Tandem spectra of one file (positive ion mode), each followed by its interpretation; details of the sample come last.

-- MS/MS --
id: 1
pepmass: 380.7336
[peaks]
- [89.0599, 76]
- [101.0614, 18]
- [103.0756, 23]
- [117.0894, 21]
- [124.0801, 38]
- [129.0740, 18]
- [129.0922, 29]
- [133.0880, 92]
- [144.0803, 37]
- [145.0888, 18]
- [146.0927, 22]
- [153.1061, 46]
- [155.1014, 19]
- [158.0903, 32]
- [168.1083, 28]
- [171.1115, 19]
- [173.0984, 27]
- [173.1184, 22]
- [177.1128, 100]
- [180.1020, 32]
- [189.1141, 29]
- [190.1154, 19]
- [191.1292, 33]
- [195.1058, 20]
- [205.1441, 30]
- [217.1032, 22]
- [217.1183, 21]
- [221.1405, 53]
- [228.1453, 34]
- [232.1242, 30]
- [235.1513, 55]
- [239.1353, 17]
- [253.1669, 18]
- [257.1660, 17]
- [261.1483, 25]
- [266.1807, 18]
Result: Fragments with one fitting formula: 101.0614 C5H9O2+, 89.0599 C4H9O2+. No confident formula. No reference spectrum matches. Retention 3.6 min.

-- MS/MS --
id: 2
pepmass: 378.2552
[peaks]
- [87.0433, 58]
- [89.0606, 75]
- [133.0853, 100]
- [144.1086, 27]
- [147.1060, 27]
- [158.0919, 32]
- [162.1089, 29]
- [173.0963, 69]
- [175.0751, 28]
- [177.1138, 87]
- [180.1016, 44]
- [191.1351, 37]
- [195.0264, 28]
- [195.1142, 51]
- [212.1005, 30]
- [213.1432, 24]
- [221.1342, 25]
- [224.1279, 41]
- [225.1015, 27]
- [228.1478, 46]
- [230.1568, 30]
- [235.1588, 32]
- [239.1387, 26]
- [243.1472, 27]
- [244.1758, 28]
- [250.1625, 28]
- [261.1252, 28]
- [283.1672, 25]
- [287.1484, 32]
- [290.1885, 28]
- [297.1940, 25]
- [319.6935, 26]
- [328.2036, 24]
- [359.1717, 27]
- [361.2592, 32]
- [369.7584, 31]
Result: Fragments with one fitting formula: 89.0606 C4H9O2+, 87.0433 C4H7O2+. No confident formula. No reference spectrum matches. Retention 3.6 min.

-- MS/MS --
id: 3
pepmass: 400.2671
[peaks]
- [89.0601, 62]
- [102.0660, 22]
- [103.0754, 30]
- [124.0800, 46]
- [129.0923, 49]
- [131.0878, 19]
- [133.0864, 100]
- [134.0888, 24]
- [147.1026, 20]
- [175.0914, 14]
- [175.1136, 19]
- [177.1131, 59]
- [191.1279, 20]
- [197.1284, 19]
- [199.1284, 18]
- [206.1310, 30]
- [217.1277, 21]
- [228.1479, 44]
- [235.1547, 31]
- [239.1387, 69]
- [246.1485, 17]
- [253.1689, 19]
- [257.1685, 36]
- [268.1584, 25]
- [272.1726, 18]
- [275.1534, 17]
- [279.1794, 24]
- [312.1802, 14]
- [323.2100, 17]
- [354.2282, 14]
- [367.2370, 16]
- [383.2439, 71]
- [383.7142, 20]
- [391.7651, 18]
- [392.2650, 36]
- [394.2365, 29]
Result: Neutral losses: C2H6O to 354.2282. Fragments with one fitting formula: 89.0601 C4H9O2+. No confident formula. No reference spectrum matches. Retention 3.6 min.

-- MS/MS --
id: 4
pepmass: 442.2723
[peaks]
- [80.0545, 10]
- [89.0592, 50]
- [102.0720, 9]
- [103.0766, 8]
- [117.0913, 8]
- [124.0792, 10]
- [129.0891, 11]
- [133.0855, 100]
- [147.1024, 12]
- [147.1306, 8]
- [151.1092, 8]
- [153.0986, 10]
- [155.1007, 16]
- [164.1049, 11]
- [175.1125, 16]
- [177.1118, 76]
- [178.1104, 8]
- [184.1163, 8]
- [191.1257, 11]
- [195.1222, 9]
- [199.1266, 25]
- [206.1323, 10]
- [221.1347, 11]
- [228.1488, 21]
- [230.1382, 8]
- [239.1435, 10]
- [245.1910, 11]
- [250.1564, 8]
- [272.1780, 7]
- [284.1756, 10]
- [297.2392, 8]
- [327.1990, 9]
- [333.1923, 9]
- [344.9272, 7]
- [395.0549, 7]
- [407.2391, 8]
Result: Fragments with one fitting formula: 89.0592 C4H9O2+. No confident formula. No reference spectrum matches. Retention 3.6 min.

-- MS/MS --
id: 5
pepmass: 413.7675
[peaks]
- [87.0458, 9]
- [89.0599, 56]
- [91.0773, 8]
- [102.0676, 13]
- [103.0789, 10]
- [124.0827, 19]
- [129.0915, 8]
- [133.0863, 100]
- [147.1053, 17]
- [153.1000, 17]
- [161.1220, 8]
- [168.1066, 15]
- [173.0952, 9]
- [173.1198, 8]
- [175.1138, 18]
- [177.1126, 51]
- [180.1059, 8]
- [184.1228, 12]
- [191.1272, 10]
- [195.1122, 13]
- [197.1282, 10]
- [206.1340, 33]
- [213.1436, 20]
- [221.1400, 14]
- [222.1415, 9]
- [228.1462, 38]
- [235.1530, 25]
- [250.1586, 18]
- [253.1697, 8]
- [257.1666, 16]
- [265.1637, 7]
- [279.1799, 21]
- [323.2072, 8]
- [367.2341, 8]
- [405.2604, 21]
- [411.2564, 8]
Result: Fragments with one fitting formula: 89.0599 C4H9O2+, 87.0458 C4H7O2+. No confident formula. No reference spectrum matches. Retention 3.6 min.

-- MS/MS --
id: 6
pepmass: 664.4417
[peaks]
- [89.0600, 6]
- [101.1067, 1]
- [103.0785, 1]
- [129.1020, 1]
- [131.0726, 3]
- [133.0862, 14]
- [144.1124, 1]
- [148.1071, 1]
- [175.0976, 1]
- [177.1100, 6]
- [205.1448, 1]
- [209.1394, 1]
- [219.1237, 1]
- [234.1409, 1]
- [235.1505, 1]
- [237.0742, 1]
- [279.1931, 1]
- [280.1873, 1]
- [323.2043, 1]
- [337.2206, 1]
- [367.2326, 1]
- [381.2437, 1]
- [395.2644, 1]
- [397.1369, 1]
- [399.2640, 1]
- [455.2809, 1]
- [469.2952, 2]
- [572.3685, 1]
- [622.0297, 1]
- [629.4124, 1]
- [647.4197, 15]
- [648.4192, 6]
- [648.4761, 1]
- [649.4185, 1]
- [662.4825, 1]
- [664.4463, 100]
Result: Neutral losses: NH3 to 647.4197. Fragments with one fitting formula: 89.0600 C4H9O2+. No confident formula. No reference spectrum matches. Retention 3.7 min.

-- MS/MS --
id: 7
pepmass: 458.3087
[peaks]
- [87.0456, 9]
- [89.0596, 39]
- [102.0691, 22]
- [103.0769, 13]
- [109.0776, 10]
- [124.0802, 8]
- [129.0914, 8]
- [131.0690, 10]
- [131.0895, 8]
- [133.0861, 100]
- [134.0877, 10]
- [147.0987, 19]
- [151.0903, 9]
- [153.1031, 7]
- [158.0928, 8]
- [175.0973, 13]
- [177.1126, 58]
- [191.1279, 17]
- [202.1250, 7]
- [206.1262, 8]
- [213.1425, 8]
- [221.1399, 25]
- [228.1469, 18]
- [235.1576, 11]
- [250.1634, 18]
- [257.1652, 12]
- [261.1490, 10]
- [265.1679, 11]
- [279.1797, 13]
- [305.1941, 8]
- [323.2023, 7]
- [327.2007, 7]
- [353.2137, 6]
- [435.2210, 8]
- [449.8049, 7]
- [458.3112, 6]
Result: Fragments with one fitting formula: 109.0776 C6H9N2+, 103.0769 C5H11O2+, 89.0596 C4H9O2+. No confident formula. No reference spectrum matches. Retention 3.7 min.

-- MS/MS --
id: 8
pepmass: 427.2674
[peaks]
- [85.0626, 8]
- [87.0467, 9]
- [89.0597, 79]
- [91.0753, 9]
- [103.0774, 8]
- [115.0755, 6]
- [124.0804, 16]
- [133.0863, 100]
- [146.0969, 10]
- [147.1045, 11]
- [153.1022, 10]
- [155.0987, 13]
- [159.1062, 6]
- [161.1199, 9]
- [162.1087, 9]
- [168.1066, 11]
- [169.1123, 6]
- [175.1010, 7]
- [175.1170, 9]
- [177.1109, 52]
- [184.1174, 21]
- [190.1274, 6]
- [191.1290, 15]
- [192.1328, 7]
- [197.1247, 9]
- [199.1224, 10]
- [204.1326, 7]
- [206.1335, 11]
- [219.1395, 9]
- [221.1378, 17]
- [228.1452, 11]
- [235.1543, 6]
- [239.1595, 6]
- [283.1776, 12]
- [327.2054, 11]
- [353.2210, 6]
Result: Fragments with one fitting formula: 91.0753 C4H11O2+, 89.0597 C4H9O2+. No confident formula. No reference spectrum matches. Retention 3.7 min.

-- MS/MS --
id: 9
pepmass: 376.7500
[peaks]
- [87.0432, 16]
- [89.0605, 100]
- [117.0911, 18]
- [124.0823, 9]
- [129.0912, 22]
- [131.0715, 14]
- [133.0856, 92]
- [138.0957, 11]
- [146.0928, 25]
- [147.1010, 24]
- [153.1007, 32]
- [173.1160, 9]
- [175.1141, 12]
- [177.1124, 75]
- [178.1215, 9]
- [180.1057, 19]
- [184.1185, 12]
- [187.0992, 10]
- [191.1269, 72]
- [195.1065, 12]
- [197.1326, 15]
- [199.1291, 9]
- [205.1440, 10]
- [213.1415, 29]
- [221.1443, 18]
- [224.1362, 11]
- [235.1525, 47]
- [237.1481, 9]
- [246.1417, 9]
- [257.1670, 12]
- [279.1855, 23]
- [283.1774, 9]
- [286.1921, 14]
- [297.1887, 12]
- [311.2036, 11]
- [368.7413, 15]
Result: Fragments with one fitting formula: 89.0605 C4H9O2+, 87.0432 C4H7O2+. No confident formula. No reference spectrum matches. Retention 3.7 min.

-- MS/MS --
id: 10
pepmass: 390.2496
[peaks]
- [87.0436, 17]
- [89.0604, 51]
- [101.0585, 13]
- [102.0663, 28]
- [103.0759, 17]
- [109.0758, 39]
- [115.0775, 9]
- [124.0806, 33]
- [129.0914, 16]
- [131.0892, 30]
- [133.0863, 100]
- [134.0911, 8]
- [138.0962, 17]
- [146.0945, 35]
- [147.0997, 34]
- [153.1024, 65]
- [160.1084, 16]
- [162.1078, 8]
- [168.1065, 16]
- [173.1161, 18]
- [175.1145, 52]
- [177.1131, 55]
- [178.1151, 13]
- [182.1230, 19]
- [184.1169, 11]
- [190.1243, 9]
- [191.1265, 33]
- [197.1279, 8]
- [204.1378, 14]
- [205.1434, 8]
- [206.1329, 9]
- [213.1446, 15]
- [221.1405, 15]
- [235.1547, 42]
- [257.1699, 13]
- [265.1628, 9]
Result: Fragments with one fitting formula: 89.0604 C4H9O2+, 87.0436 C4H7O2+. No confident formula. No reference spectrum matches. Retention 3.8 min.

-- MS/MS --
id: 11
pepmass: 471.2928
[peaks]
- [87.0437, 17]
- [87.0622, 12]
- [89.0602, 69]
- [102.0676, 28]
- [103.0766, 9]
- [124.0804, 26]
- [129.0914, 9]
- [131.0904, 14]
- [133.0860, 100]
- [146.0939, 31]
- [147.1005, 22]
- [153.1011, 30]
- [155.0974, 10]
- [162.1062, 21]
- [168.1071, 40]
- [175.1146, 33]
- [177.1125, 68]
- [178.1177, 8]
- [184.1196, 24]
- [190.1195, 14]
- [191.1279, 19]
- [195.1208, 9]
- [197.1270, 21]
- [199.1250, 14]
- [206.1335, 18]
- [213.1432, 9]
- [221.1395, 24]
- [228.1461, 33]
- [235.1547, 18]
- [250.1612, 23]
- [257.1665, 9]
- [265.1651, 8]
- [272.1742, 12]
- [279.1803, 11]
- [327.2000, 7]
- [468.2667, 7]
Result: Fragments with one fitting formula: 89.0602 C4H9O2+, 87.0437 C4H7O2+. No confident formula. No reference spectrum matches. Retention 3.8 min.

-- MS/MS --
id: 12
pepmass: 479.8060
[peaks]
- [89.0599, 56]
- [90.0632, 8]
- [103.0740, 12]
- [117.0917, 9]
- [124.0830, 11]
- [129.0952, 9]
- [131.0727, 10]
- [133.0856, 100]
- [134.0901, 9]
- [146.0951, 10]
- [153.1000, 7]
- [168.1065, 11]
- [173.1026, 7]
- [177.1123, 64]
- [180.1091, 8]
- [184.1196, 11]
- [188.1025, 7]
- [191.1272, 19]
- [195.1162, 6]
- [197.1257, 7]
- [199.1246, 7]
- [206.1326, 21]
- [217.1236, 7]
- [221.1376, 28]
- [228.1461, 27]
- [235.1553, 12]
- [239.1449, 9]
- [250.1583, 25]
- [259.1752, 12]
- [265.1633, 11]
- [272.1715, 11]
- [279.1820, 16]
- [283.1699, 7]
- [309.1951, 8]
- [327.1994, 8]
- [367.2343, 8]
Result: Fragments with one fitting formula: 89.0599 C4H9O2+. No confident formula. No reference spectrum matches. Retention 3.8 min.

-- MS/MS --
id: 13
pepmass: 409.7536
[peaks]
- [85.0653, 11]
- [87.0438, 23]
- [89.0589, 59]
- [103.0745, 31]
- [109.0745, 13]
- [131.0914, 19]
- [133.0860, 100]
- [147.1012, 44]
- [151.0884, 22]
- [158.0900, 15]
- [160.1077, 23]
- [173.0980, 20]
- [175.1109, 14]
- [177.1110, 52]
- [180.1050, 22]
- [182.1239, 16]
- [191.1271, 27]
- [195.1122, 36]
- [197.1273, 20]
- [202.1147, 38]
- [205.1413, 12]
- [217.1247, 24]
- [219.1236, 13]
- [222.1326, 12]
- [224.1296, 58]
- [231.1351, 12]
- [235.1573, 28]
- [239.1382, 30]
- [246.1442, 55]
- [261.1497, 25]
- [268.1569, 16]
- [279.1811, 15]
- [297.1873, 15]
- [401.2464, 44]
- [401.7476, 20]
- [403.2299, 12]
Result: Fragments with one fitting formula: 89.0589 C4H9O2+, 87.0438 C4H7O2+. No confident formula. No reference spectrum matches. Retention 3.8 min.

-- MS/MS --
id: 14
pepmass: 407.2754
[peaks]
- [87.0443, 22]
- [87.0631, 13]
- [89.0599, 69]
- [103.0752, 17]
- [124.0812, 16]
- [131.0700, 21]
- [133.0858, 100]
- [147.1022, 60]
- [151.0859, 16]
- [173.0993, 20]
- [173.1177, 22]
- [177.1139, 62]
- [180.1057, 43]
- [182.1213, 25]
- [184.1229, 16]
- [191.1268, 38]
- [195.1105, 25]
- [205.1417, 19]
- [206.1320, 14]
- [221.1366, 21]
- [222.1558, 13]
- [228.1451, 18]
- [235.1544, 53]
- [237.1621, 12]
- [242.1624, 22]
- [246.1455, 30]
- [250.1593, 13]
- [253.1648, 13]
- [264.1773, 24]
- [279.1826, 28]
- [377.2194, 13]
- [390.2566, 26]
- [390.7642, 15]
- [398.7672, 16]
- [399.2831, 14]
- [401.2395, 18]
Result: Fragments with one fitting formula: 89.0599 C4H9O2+, 87.0443 C4H7O2+. No confident formula. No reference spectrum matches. Retention 3.8 min.

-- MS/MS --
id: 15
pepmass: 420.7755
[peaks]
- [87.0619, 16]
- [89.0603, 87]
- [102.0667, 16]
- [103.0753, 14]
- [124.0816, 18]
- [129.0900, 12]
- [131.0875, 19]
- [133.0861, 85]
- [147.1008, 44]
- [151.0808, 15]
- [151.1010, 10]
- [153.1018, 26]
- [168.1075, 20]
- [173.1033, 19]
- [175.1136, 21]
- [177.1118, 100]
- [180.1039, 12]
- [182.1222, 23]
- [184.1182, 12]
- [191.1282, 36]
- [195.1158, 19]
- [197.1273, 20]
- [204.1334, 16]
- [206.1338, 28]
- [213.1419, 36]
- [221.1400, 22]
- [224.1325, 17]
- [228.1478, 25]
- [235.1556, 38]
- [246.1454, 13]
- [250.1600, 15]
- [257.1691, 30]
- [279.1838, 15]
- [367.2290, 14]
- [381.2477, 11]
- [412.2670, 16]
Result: Fragments with one fitting formula: 89.0603 C4H9O2+. No confident formula. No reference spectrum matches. Retention 3.8 min.

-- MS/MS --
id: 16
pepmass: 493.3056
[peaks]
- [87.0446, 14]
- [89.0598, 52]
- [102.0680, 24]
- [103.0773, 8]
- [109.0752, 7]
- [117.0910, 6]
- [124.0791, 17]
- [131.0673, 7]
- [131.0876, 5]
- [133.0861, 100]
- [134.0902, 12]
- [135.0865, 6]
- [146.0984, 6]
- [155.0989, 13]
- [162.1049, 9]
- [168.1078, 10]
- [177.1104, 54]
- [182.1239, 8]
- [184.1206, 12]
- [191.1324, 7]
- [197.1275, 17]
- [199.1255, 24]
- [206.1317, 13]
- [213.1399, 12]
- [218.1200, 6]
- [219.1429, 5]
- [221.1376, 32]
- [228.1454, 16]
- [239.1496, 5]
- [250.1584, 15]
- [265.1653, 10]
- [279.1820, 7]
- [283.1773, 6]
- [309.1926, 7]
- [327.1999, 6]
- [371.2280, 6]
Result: Fragments with one fitting formula: 89.0598 C4H9O2+, 87.0446 C4H7O2+. No confident formula. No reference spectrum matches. Retention 3.8 min.

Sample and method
Sample origin: Homo sapiens
Instrument: maXis
Preparation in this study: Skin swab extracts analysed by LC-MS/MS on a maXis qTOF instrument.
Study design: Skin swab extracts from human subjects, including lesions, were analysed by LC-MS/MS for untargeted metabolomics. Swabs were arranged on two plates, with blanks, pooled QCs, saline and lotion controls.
Material: skin swab extract
Study: skin swabs
